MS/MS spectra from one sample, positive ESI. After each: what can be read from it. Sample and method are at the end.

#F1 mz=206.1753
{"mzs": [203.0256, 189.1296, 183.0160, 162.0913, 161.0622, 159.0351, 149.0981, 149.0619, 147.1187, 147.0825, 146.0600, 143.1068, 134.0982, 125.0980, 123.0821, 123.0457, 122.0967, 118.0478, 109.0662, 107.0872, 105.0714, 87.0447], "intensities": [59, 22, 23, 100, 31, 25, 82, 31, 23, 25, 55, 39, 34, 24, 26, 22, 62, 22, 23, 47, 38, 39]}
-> Best ion formula, uncertain: C10H24NO3+. This scan alone may not settle the call. Much of the strong signal is not assigned to this ion. tR 0.9 min.

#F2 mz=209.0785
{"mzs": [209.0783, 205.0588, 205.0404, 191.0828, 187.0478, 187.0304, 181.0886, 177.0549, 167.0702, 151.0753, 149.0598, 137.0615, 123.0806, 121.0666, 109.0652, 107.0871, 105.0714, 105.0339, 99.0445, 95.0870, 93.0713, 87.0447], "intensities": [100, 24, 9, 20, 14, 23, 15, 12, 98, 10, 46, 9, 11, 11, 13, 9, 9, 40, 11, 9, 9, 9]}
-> Best ion formula, uncertain: C9H14NaO4+. This scan alone may not settle the call. tR 0.8 min.

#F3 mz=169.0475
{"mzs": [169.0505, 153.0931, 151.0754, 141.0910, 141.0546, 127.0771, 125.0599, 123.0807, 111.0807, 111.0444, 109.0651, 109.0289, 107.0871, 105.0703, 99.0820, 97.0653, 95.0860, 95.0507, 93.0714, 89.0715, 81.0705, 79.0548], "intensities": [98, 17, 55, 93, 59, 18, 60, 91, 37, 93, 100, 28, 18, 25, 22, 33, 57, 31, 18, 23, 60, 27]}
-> Fragments with one fitting formula: 97.0653 C6H9O+, 89.0715 C3H9N2O+. tR 0.9 min.

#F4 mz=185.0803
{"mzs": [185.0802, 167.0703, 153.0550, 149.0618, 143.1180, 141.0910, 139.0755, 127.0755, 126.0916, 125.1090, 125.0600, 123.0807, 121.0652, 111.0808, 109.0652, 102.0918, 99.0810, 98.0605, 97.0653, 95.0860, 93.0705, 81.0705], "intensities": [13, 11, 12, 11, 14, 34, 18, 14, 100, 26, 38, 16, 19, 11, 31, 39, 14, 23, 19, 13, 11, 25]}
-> Neutral losses: CO2 to 141.0910, CH2O2 to 139.0755, C2H4O2 to 125.0600, CH2O2 + H2O to 121.0652. C9H13O4+; most likely C9H12O4 as [M+H]+. No structure assigned. tR 0.7 min.
Chance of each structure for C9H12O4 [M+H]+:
  Vanylglycol, COc1cc(C(O)CO)ccc1O (15%)
  something else (85%)

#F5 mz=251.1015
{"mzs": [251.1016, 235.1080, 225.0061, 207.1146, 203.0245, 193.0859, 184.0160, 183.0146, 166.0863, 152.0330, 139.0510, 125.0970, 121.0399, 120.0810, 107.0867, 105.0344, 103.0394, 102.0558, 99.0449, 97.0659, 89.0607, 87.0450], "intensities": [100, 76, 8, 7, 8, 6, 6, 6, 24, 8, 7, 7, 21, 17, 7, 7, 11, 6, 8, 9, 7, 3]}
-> Fragments with one fitting formula: 139.0510 C6H7N2O2+, 120.0810 C8H10N+, 103.0394 C4H7O3+. Commonly read as 120.0810 (phenylalanine immonium), though other structures fit. tR 0.9 min.

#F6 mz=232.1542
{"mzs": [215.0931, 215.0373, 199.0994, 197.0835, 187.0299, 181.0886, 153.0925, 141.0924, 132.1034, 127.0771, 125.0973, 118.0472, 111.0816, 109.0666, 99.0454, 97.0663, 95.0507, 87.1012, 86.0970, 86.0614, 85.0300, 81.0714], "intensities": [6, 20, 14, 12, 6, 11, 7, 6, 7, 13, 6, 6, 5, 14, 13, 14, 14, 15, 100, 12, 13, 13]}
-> Neutral losses: C6H10O4 to 86.0970. Ion formula C11H22NO4+; adduct and structure open. tR 1.0 min.

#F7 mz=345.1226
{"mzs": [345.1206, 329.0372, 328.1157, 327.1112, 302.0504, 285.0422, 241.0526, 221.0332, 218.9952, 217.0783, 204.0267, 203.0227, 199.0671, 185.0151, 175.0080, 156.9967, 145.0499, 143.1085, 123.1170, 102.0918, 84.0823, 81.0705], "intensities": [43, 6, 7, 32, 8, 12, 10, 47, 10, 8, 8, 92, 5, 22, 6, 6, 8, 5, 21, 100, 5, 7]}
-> Fragments with one fitting formula: 145.0499 C6H9O4+, 123.1170 C9H15+, 102.0918 C5H12NO+. tR 0.9 min.

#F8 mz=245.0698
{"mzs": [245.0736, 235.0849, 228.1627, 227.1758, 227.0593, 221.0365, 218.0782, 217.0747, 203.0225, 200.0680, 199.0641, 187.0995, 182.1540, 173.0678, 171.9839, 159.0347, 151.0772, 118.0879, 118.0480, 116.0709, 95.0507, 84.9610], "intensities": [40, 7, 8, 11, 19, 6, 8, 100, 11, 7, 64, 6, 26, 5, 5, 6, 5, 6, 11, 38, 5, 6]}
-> Likely metal adduct ion. This scan alone may not settle the call. tR 0.9 min.

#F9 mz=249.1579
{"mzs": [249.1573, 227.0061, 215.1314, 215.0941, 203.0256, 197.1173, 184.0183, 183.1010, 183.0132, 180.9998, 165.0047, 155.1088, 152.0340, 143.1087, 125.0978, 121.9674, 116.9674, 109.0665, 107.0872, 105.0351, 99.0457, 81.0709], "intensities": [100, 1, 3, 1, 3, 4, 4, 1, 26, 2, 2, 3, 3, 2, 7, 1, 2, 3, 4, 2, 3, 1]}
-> Best ion formula, uncertain: C12H22N2NaO2+. This scan alone may not settle the call. tR 0.9 min.

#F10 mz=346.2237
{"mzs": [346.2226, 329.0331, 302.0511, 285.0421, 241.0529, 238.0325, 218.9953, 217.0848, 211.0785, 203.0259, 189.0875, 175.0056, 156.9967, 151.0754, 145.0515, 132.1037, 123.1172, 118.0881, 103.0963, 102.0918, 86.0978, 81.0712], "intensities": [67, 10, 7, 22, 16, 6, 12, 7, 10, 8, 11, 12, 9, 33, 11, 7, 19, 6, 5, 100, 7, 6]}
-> Best ion formula, uncertain: C17H32NO6+. tR 0.9 min.

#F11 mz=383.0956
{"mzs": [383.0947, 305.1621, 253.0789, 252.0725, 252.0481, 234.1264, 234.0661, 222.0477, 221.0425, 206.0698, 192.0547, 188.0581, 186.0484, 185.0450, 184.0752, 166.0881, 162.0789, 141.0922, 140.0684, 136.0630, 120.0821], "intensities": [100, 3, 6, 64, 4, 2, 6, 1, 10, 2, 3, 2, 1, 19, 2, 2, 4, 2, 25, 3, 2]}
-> Neutral losses: C6H10O5 to 221.0425. Best ion formula, uncertain: C15H20NaO10+. tR 0.7 min.

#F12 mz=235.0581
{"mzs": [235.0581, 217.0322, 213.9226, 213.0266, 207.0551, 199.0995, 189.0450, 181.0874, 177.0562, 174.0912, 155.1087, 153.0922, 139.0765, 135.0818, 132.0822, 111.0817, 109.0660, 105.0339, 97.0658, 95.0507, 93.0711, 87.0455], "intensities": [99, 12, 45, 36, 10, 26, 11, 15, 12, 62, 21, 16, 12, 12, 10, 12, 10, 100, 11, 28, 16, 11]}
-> Best ion formula, uncertain: C10H12NaO5+. This scan alone may not settle the call. tR 0.9 min.

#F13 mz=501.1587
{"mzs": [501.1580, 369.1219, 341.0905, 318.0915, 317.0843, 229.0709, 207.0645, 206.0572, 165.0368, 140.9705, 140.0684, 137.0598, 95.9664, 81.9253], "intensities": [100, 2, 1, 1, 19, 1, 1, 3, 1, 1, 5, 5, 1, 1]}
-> [M+Na]+ of C20H30O13; a weak lead is COc1cc(OC)c(OC2OC(COC3OCC(O)(CO)C3O)C(O)C(O)C2O)c(OC)c1 or something close to it. Class: Organooxygen compounds. tR 0.7 min.

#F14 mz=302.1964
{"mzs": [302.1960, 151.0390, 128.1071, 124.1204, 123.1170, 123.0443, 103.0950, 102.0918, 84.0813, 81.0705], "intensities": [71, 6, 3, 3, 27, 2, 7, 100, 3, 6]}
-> Tentatively CC1(C)CC(OC(=O)CCC(=O)O)CC(C)(C)N1CCO (C15H27NO5, [M+H]+). tR 0.9 min.
Chance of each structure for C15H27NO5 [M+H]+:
  CC1(C)CC(OC(=O)CCC(=O)O)CC(C)(C)N1CCO (66%)
  CC1(C)CC(O)CC(C)(C)N1CCOC(=O)CCC(=O)O (5%)
  CCON1C(C)(C)CC(OC(=O)CCC(=O)O)CC1(C)C (4%)
  CC(O)N1C(C)(C)CC(OC(=O)CCC(=O)O)CC1(C)C (3%)
  something else (22%)

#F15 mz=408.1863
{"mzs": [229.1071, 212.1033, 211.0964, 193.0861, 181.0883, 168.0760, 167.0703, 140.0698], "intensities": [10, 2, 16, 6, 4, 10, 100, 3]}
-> [M+NH4]+ of C17H26O10; a weak lead is COc1cc(CC(O)CO)cc(OC)c1OC1OC(CO)C(O)C(O)C1O or something close to it. tR 0.9 min.
Chance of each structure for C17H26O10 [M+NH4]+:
  COc1cc(CC(O)CO)cc(OC)c1OC1OC(CO)C(O)C(O)C1O (53%)
  Todatriol glucoside, COc1cc(CC(O)COC2OC(CO)C(O)C(O)C2O)cc(O)c1OC (10%)
  COc1cc(CC(O)COC2OC(CO)C(O)C(O)C2O)cc(OC)c1O (6%)
  something else (31%)

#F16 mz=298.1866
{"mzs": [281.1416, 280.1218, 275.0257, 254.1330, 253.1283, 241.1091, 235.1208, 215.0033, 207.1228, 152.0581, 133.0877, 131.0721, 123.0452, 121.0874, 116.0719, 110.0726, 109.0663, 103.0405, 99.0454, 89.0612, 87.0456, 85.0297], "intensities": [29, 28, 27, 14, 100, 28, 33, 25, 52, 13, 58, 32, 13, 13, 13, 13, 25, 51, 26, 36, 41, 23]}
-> Neutral losses: C2H7N to 253.1283, C3H9NO2 to 207.1228. Ion formula C12H28NO7+; adduct and structure open. This scan alone may not settle the call. tR 0.7 min.

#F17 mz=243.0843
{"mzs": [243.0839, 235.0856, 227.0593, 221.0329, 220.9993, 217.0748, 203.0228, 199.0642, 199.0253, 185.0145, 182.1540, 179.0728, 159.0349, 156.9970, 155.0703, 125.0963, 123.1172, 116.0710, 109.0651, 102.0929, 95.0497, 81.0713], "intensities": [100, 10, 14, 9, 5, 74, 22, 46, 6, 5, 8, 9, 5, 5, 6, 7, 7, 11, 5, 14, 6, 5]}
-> Ion formula C9H16NaO6+; adduct and structure open. This ion alone may not settle the call. Much of the strong signal is not assigned to this ion. tR 0.9 min.

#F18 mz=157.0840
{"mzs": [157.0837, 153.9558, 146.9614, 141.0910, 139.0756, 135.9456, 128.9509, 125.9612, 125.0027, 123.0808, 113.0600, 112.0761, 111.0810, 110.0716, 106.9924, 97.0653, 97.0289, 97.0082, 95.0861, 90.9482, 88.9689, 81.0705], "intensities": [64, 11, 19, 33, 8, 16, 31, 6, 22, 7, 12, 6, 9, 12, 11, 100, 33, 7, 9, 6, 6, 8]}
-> Best ion formula, uncertain: C6H14NaO3+. The call may need more than this one scan. tR 0.7 min.

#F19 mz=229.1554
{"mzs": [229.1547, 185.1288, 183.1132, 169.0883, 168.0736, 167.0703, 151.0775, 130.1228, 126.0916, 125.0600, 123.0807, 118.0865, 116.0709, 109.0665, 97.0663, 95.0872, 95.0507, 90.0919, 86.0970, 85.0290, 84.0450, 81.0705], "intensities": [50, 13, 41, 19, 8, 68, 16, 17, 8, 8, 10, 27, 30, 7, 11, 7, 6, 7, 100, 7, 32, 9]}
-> Neutral losses: C2H6O to 183.1132. C11H21N2O3+; most likely C11H20N2O3 as [M+H]+. No structure assigned. Class: Carboxylic acids and derivatives. tR 0.8 min.

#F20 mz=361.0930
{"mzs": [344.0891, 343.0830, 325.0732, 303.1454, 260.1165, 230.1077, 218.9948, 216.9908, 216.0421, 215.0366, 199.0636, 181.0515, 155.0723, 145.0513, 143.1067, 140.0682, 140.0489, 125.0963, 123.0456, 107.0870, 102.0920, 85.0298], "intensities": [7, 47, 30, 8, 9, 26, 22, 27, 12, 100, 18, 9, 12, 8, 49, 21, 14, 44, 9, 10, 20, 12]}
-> Neutral losses: H2O to 343.0830, 2 H2O to 325.0732. Fragments with one fitting formula: 145.0513 C7H5N4+, 143.1067 C8H15O2+, 102.0920 C5H12NO+. tR 1.0 min.

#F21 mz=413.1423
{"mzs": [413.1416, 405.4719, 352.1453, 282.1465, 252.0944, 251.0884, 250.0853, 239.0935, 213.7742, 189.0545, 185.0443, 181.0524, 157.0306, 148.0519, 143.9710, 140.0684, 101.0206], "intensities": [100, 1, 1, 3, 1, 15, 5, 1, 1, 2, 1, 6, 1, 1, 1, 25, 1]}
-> Ion formula C17H26NaO10+; adduct and structure open. This scan alone may not settle the call. tR 0.8 min.

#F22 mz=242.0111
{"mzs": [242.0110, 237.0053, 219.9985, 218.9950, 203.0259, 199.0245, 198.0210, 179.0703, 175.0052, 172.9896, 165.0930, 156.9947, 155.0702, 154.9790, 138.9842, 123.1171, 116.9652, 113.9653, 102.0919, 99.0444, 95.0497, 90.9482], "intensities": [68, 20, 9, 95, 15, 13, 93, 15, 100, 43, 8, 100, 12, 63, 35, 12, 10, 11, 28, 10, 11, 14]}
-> Probably not a sample metabolite as such: iron adduct ion, FeC8H12NO4+. tR 0.9 min.

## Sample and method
Listed for the study as a whole: Homo sapiens, environmental samples
Mass spectrometer: Orbitrap (Q-Exactive)
Study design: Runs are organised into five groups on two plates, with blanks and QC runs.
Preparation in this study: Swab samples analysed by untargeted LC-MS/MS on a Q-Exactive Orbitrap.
Material: swab
